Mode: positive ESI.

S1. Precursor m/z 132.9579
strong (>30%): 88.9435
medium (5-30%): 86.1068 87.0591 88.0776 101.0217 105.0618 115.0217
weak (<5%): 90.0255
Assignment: Likely inorganic or metal-containing ion. This scan alone may not settle the call. Eluted at 449 s.

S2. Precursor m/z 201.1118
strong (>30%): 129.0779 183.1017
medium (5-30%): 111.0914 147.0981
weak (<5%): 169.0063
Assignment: Ion formula probably C10H17O4+. This scan alone may not settle the call. Much of the strong signal is not assigned to this ion. Eluted at 443 s.

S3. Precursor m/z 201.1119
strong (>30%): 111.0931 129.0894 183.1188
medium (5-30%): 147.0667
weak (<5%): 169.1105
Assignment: Ion formula probably C10H17O4+. This scan alone may not settle the call. Much of the strong signal is not assigned to this ion. Eluted at 445 s.

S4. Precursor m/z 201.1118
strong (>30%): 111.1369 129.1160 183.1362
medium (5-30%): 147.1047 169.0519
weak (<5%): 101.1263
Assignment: Ion formula probably C10H17O4+. This scan alone may not settle the call. Much of the strong signal is not assigned to this ion. Eluted at 452 s.

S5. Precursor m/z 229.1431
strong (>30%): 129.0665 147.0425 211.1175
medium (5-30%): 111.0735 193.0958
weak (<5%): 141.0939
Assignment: Ion formula probably C12H21O4+. This scan alone may not settle the call. Much of the strong signal is not assigned to this ion. Eluted at 450 s.

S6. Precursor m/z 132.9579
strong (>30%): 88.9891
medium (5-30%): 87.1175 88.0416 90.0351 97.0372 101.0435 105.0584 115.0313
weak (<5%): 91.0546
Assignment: Likely inorganic or metal-containing ion. This scan alone may not settle the call. Eluted at 444 s.

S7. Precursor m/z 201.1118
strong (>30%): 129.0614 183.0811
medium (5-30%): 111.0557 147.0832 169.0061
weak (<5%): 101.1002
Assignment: Ion formula probably C10H17O4+. This scan alone may not settle the call. Much of the strong signal is not assigned to this ion. Eluted at 447 s.

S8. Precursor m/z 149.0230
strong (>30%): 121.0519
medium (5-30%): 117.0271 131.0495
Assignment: Ion formula probably C8H5O3+. This scan alone may not settle the call. Much of the strong signal is not assigned to this ion. Eluted at 446 s.

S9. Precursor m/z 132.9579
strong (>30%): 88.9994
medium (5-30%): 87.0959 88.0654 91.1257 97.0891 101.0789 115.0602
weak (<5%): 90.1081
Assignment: Likely inorganic or metal-containing ion. This scan alone may not settle the call. Eluted at 447 s.

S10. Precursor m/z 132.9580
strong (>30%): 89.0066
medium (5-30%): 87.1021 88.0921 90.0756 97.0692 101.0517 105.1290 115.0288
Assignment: Likely inorganic or metal-containing ion. This scan alone may not settle the call. Eluted at 446 s.

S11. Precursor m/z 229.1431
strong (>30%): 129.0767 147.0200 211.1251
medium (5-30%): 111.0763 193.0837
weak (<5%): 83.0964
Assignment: Ion formula probably C12H21O4+. This scan alone may not settle the call. Much of the strong signal is not assigned to this ion. Eluted at 447 s.

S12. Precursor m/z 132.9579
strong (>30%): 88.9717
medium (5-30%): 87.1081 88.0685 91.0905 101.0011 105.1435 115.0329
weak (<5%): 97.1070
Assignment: Likely inorganic or metal-containing ion. This scan alone may not settle the call. Eluted at 442 s.

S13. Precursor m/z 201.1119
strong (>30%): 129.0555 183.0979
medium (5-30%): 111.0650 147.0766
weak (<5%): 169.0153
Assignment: Ion formula probably C10H17O4+. This scan alone may not settle the call. Eluted at 453 s.

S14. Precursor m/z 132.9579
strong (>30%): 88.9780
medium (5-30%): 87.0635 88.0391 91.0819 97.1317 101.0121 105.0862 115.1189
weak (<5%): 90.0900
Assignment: Likely inorganic or metal-containing ion. This scan alone may not settle the call. Eluted at 452 s.

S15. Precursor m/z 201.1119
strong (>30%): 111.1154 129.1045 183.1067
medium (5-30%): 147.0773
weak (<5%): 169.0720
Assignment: Ion formula probably C10H17O4+. This scan alone may not settle the call. Much of the strong signal is not assigned to this ion. Eluted at 450 s.

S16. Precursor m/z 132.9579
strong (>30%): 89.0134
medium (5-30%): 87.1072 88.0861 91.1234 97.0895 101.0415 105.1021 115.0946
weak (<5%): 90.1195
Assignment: Likely inorganic or metal-containing ion. This scan alone may not settle the call. Eluted at 451 s.

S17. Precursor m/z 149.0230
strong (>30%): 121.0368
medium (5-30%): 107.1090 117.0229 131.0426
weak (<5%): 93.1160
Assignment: Ion formula probably C8H5O3+. This scan alone may not settle the call. Much of the strong signal is not assigned to this ion. Eluted at 444 s.

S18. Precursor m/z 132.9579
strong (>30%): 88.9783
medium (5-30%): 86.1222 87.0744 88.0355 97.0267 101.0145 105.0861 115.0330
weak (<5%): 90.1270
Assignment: Likely inorganic or metal-containing ion. This scan alone may not settle the call. Eluted at 448 s.

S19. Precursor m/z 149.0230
strong (>30%): 121.0282 [C7H5O2+ (loss of CO)]
medium (5-30%): 107.0447 117.0256 131.0336
Assignment: Ion formula probably C8H5O3+. Eluted at 452 s.

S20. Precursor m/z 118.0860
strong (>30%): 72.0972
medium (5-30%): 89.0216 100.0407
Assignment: Composition C5H12NO2+; not identified further. Much of the strong signal is not assigned to this ion. Eluted at 447 s.

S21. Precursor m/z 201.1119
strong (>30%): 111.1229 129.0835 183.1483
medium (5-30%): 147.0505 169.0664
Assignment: Ion formula probably C10H17O4+. This scan alone may not settle the call. Much of the strong signal is not assigned to this ion. Eluted at 448 s.

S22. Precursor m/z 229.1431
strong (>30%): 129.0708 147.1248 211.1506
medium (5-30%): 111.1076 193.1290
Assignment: Ion formula probably C12H21O4+. This scan alone may not settle the call. Much of the strong signal is not assigned to this ion. Eluted at 443 s.

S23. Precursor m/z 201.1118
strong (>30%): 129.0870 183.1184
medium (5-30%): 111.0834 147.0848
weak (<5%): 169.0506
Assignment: Ion formula probably C10H17O4+. This scan alone may not settle the call. Much of the strong signal is not assigned to this ion. Eluted at 449 s.

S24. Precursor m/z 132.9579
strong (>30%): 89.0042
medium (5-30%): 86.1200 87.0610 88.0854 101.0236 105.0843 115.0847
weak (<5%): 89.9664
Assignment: Likely inorganic or metal-containing ion. This scan alone may not settle the call. Eluted at 443 s.

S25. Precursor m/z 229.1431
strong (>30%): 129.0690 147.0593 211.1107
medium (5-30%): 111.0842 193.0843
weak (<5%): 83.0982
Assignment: Composition C12H21O4+; not identified further. This scan alone may not settle the call. Much of the strong signal is not assigned to this ion. Eluted at 445 s.

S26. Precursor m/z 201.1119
strong (>30%): 129.0510 183.1033 [C10H15O3+ (loss of H2O)]
medium (5-30%): 111.0800 [C7H11O+ (loss of C3H6O3)] 147.0889
weak (<5%): 169.0202
Assignment: Ion formula probably C10H17O4+. This scan alone may not settle the call. Eluted at 451 s.

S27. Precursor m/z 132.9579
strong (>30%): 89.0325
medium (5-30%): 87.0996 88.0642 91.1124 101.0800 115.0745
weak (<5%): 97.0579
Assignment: Likely inorganic or metal-containing ion. This scan alone may not settle the call. Eluted at 450 s.

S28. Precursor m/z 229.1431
strong (>30%): 129.0466 147.0793 [C10H11O+ (loss of C2H10O3)] 211.1311 [C12H19O3+ (loss of H2O)]
medium (5-30%): 111.0861 193.1205 [C12H17O2+ (loss of 2 H2O)]
weak (<5%): 141.1327
Assignment: Ion formula probably C12H21O4+. This scan alone may not settle the call. Eluted at 446 s.

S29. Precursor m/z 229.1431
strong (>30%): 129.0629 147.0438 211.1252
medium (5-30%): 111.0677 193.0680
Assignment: Ion formula probably C12H21O4+. This scan alone may not settle the call. Much of the strong signal is not assigned to this ion. Eluted at 444 s.

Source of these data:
Species: Homo sapiens
Mass spectrometer: LTQ Orbitrap Velos (Thermo Scientific)
Material: maternal plasma
Data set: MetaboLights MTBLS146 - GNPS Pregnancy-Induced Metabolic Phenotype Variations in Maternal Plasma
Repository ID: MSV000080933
